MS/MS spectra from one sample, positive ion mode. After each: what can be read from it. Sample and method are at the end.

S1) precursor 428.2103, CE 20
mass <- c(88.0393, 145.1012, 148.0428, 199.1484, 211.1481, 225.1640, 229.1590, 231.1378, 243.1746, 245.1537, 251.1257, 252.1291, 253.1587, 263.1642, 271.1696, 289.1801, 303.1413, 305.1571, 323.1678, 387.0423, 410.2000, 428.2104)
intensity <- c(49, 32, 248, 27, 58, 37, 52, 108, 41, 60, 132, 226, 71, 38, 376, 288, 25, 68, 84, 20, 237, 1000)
label <- c("C3H6NO2+", "C11H13+", "C5H10NO2S+", "C15H19+", "C16H19+", "C17H21+", "C16H21O+", "C15H19O2+", "C17H23O+", "C16H21O2+", NA, NA, "C18H21O+", "C16H23O3+", "C18H23O2+", "C18H25O3+", "C18H23O2S+", "C18H25O2S+", "C18H27O3S+", NA, "C21H32NO5S+ (H2O lost)", "precursor")
Call: C21H34NO6S+; most likely C21H33NO6S as [M+H]+. No structure assigned. Estimated probability 0.86.

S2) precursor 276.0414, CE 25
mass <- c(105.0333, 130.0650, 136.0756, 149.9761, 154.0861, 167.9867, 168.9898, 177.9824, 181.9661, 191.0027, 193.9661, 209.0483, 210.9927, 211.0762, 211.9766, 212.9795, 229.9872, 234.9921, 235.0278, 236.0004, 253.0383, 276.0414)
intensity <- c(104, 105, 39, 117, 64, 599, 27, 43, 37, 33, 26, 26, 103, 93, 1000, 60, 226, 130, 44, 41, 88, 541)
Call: By mass alone: 130.0650 C9H8N+, 105.0333 C7H5O+.

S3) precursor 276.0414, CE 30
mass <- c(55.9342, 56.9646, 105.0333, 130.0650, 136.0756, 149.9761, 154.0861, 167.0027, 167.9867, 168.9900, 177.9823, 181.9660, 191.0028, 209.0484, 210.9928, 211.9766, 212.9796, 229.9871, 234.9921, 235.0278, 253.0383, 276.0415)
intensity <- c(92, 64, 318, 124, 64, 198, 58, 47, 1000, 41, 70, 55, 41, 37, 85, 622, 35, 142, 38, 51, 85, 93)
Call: By mass alone: 130.0650 C9H8N+, 105.0333 C7H5O+. Commonly read as 105.0333 (benzoyl), though other structures fit.

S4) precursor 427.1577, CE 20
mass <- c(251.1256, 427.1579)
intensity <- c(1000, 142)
label <- c("C12H20NaO4+", "precursor")
Call: C18H28NaO10+; most likely C18H28O10 as [M+Na]+. No structure assigned. A better scan would help confirm this. Estimated probability 0.84.

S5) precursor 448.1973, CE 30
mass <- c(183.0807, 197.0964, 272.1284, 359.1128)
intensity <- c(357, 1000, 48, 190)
label <- c("C13H11O+", "C14H13O+", "C16H18NO3+", "C19H19O7+ (C4H11NO lost)")
Call: Ion formula probably C23H30NO8+. Estimated probability 0.69.

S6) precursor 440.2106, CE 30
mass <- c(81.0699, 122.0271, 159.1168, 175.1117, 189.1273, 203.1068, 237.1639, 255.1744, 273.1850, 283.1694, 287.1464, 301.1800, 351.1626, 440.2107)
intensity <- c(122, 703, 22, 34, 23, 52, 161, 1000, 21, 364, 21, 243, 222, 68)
label <- c("C6H9+", "C3H8NO2S+", NA, NA, NA, "C13H15O2+", "C18H21+", "C18H23O+", NA, "C19H23O2+", NA, "C19H25O3+", "C19H27O4S+ (C3H7NO2 lost)", "precursor")
Call: Ion formula probably C22H34NO6S+. Estimated probability 0.68.

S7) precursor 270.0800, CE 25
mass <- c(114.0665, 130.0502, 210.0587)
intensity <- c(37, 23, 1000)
label <- c(NA, NA, "C10H12NO2S+ (C2H4O2 lost)")
Call: Ion formula probably C12H16NO4S+. This ion alone may not settle the call. Estimated probability 0.86.

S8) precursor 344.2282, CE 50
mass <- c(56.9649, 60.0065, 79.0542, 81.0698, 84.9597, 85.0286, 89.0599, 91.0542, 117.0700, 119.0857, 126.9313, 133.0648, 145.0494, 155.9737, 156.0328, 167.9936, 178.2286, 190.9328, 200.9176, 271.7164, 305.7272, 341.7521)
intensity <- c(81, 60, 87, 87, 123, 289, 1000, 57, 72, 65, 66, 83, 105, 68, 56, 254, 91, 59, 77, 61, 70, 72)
label <- c(NA, NA, "C6H7+", "C6H9+", NA, "C4H5O2+", "C4H9O2+ (*CCOCCO)", "C7H7+", "C9H9+", "C9H11+", NA, "C9H9O+", "C6H9O4+", NA, NA, NA, NA, NA, NA, NA, NA, NA)
Call: Likely heptaethylene glycol, OCCOCCOCCOCCOCCOCCOCCO (C14H30O8, [M+NH4]+). Estimated probability 0.87.
Structure candidates for C14H30O8 [M+NH4]+, most likely first: heptaethylene glycol, OCCOCCOCCOCCOCCOCCOCCO, p=0.87; something else, p=0.13

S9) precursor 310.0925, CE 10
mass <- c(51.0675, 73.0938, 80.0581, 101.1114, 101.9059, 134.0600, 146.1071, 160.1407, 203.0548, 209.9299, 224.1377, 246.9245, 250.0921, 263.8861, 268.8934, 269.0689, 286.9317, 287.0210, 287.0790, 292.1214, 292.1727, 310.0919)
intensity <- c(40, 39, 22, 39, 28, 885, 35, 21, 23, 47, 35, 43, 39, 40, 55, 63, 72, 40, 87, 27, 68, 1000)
label <- c(NA, NA, NA, NA, NA, "C8H8NO+", NA, NA, NA, NA, NA, NA, NA, NA, NA, NA, NA, NA, NA, NA, NA, "precursor")
Call: C14H16NO7+; most likely C14H15NO7 as [M+H]+. No structure assigned. A better scan would help confirm this. Estimated probability 0.86.
Structure candidates for C14H15NO7 [M+H]+, most likely first: O=C(Oc1c[nH]c2ccccc12)C1OC(O)(CO)C(O)C1O, p=0.25; Indoxyl-beta-glucuronide, O=C(O)C1OC(Oc2c[nH]c3ccccc23)C(O)C(O)C1O, p=0.13; something else, p=0.62

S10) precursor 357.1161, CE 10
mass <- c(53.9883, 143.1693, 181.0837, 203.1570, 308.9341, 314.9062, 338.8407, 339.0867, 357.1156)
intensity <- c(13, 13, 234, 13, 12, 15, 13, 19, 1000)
label <- c(NA, NA, "C8H14NaO3+", NA, NA, NA, NA, NA, "precursor")
Call: Ion formula probably C14H22NaO9+. Estimated probability 0.65.

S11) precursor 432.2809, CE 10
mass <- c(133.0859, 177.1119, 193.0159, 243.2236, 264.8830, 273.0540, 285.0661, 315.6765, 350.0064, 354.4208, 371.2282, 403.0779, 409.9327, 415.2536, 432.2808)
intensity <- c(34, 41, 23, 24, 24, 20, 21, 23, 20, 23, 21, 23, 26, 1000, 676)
label <- c(NA, "C8H17O4+ (*CCOCCOCCOCCO)", NA, NA, NA, NA, NA, NA, NA, NA, NA, NA, NA, "C18H39O10+ (NH3 lost)", "precursor")
Call: Likely Nonaethylene glycol, OCCOCCOCCOCCOCCOCCOCCOCCOCCO (C18H38O10, [M+NH4]+). Likely class: Organooxygen compounds. A better scan would help confirm this. Estimated probability 0.71.
Structure candidates for C18H38O10 [M+NH4]+, most likely first: Nonaethylene glycol, OCCOCCOCCOCCOCCOCCOCCOCCOCCO, p=0.71; something else, p=0.29

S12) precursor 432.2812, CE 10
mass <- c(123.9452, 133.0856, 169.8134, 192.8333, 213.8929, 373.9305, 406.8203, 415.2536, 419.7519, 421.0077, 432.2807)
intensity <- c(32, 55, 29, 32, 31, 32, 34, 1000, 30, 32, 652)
label <- c(NA, "C6H13O3+ (*CCOCCOCCO)", NA, NA, NA, NA, NA, "C18H39O10+ (NH3 lost)", NA, NA, "precursor")
Call: Likely Nonaethylene glycol, OCCOCCOCCOCCOCCOCCOCCOCCOCCO (C18H38O10, [M+NH4]+). Likely class: Organooxygen compounds. A better scan would help confirm this. Estimated probability 0.71.
Structure candidates for C18H38O10 [M+NH4]+, most likely first: Nonaethylene glycol, OCCOCCOCCOCCOCCOCCOCCOCCOCCO, p=0.71; something else, p=0.29

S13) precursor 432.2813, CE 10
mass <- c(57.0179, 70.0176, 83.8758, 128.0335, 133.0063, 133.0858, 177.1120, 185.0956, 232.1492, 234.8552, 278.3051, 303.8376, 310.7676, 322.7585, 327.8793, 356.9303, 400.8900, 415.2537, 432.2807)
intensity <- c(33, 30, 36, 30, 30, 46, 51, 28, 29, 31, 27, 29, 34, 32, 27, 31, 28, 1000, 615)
label <- c(NA, NA, NA, NA, NA, "C6H13O3+ (*CCOCCOCCO)", "C8H17O4+ (*CCOCCOCCOCCO)", NA, NA, NA, NA, NA, NA, NA, NA, NA, NA, "C18H39O10+ (NH3 lost)", "precursor")
Call: Likely Nonaethylene glycol, OCCOCCOCCOCCOCCOCCOCCOCCOCCO (C18H38O10, [M+NH4]+). Likely class: Organooxygen compounds. A better scan would help confirm this. Estimated probability 0.71.
Structure candidates for C18H38O10 [M+NH4]+, most likely first: Nonaethylene glycol, OCCOCCOCCOCCOCCOCCOCCOCCOCCO, p=0.71; something else, p=0.29

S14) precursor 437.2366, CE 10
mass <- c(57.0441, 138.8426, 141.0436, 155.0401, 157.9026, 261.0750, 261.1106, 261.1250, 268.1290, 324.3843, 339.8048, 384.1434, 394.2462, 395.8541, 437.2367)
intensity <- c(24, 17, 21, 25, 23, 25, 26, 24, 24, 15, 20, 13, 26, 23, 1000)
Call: Ion formula C18H38NaO10+; adduct and structure open. This ion alone may not settle the call.

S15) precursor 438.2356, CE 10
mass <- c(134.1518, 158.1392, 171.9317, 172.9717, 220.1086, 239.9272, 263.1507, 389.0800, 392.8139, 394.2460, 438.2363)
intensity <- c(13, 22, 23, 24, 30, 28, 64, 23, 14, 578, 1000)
label <- c(NA, NA, NA, NA, "C11H14N3O2+", NA, "C13H19N4O2+", NA, NA, "C19H32N5O4+ (CO2 lost)", "precursor")
Call: C20H32N5O6+; most likely C20H31N5O6 as [M+H]+. No structure assigned. Likely class: Carboxylic acids and derivatives. A better scan would help confirm this. Estimated probability 0.81.

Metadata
Study organism: Homo sapiens
Project: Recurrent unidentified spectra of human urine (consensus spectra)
